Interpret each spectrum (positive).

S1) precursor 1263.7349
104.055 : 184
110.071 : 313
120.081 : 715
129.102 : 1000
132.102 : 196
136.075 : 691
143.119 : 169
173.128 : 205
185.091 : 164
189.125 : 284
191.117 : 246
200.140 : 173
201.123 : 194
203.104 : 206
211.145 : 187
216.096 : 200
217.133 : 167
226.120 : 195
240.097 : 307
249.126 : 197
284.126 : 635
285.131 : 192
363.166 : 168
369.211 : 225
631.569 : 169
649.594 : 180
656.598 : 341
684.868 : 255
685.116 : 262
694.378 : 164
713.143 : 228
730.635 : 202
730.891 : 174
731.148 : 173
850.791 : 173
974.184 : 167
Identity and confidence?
By mass alone: 132.102 C6H14NO2+. No formula scored well. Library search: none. It comes off at 6.6 min.

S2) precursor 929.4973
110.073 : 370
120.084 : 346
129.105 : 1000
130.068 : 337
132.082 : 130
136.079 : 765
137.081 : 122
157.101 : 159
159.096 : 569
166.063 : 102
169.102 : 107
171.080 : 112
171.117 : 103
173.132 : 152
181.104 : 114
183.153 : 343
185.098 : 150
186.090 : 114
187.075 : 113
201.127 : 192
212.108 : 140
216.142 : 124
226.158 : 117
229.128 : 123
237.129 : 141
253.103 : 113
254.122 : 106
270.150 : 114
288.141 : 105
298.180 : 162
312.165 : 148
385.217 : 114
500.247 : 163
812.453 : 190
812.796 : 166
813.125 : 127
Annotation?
By mass alone: 173.132 C13H17+, 171.117 C13H15+, 157.101 C12H13+. No formula scored well. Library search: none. It comes off at 6.6 min.

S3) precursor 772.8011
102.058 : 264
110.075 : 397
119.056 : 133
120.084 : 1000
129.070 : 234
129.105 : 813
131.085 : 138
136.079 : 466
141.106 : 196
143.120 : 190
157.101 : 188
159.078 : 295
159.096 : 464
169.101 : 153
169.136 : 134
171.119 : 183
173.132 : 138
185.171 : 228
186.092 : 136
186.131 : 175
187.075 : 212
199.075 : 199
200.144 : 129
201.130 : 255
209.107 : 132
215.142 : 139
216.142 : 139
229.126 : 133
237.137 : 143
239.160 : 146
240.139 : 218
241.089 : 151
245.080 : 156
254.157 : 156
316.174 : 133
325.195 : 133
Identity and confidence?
By mass alone: 173.132 C13H17+, 169.101 C13H13+, 157.101 C12H13+, 131.085 C10H11+, 129.070 C10H9+. No formula scored well. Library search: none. It comes off at 6.7 min.

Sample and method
Sample origin: Homo sapiens
Acquired on: maXis
Preparation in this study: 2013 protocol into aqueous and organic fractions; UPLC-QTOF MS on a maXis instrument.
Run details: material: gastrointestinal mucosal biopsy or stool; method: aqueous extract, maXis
Data set: Human dataset
